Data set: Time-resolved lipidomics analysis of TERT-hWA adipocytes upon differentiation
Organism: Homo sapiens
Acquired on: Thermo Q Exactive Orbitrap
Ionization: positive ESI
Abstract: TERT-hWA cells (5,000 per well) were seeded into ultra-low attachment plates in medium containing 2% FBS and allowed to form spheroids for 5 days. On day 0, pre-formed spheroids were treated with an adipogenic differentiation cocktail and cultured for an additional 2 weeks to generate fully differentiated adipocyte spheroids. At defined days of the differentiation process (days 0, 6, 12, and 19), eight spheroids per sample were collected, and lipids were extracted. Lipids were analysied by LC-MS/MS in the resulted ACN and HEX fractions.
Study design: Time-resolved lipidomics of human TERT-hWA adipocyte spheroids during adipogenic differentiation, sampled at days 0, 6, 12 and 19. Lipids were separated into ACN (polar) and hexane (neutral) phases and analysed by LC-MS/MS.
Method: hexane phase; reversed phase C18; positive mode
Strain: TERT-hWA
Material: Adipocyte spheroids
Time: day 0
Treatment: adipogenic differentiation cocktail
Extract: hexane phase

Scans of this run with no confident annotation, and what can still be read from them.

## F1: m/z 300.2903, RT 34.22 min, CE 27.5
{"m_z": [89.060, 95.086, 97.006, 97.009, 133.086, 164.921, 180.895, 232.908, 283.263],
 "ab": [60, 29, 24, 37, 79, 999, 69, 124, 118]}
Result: Tentative composition C18H38NO2+. Much of the strong signal is not assigned to this ion. The spectrum may be mixed.

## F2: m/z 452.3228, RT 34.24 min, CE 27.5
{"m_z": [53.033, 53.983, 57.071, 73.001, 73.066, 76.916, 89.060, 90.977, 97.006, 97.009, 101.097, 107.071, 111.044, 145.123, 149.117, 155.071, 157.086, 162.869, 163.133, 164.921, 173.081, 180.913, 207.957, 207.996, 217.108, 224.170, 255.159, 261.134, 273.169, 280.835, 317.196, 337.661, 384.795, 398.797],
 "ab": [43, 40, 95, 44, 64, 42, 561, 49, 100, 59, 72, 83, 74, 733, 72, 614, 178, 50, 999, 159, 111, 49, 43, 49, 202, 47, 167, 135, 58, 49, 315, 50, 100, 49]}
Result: Tentatively Bis[2-(2-butoxyethoxy)ethyl] hexandioate, CCCCOCCOCCOC(=O)CCCCC(=O)OCCOCCOCCCC (C22H42O8, [M+NH4]+).
Candidates for C22H42O8 [M+NH4]+, with the chance of each: Bis[2-(2-butoxyethoxy)ethyl] hexandioate, CCCCOCCOCCOC(=O)CCCCC(=O)OCCOCCOCCCC 0.69 | something else 0.31
Assigned peaks: 57.071: C4H9+ | 73.066: C4H9O+ | 89.060: C4H9O2+ | 101.097: C6H13O+ | 107.071: C4H11O3+ | 111.044: C6H7O2+ | 145.123: C8H17O2+ | 149.117: C7H17O3+ | 155.071: C8H11O3+ | 157.086: C8H13O3+ | 163.133: C8H19O3+ | 173.081: C8H13O4+ | 217.108: C10H17O5+

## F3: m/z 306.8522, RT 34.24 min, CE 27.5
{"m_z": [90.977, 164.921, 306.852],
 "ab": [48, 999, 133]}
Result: Likely inorganic or metal-containing ion.

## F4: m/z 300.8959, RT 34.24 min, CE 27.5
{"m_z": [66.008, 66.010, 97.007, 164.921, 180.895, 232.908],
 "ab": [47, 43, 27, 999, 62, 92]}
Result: Likely inorganic or metal-containing ion.

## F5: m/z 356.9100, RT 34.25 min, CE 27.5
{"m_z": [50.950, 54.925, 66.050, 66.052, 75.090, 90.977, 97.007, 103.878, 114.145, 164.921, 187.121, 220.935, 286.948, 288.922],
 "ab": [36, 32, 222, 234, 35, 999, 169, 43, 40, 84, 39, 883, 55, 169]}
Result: Likely inorganic or metal-containing ion. A better scan would help confirm this.

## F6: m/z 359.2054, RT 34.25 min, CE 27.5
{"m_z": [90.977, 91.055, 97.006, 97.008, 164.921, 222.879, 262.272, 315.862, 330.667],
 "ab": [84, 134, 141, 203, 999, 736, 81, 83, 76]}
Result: Composition C21H28NO4+; not identified further. The selected precursor is its M+1 isotope peak.

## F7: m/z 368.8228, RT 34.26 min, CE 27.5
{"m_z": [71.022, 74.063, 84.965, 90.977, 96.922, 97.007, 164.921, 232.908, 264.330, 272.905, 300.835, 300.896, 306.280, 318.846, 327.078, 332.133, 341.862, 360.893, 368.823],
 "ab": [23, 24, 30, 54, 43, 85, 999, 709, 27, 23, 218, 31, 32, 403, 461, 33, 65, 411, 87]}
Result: Likely inorganic or metal-containing ion. The spectrum may be mixed.

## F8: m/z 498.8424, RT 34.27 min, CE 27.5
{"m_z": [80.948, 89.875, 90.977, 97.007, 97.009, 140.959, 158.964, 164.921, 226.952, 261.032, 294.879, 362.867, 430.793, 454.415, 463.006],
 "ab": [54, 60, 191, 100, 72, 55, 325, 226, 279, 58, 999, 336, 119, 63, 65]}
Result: Likely inorganic or metal-containing ion.

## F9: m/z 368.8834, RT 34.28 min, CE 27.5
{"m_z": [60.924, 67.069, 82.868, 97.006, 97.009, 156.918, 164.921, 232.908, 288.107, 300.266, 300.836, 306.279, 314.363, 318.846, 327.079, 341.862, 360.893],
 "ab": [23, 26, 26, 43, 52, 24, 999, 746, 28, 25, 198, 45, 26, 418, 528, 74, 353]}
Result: Likely inorganic or metal-containing ion. The spectrum may be mixed.

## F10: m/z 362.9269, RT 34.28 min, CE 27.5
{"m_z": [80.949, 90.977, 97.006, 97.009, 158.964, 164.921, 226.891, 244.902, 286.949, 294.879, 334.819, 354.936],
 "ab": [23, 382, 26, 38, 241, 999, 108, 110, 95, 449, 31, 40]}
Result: Likely inorganic or metal-containing ion. The spectrum may be mixed.

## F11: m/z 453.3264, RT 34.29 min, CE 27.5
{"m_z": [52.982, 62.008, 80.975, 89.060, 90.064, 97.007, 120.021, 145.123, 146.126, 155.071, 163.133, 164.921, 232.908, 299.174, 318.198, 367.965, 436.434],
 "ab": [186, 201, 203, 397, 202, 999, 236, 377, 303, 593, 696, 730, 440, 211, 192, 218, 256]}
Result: Composition C22H46NO8+; not identified further. The selected precursor is its M+1 isotope peak.

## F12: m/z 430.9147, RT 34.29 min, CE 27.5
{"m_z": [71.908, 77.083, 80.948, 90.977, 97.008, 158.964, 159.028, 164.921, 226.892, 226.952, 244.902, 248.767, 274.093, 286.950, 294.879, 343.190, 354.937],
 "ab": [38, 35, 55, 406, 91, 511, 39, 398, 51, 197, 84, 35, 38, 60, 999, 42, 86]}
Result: Likely inorganic or metal-containing ion. The spectrum may be mixed.

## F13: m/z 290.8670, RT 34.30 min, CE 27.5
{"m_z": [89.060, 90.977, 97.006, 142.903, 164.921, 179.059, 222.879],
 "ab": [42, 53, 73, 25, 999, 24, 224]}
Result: Likely inorganic or metal-containing ion.

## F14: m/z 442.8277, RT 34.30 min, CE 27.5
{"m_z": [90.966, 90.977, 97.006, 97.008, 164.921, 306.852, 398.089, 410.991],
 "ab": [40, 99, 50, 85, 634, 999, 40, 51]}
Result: Likely inorganic or metal-containing ion.

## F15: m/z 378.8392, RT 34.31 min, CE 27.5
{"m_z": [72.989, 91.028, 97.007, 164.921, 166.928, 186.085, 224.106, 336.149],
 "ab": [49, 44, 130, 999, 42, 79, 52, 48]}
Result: Likely inorganic or metal-containing ion. A better scan would help confirm this.

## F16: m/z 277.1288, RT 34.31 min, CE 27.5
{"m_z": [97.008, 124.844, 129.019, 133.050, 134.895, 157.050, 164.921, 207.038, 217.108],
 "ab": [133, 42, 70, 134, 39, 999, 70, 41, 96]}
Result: [M+H]+ of C12H20O7, probably Triethyl citrate, CCOC(=O)CC(O)(CC(=O)OCC)C(=O)OCC.
Candidates for C12H20O7 [M+H]+, with the chance of each: Triethyl citrate, CCOC(=O)CC(O)(CC(=O)OCC)C(=O)OCC 0.84 | something else 0.16
Assigned peaks: 129.019: C5H5O4+ | 133.050: C5H9O4+ | 157.050: C7H9O4+ | 217.108: C10H17O5+
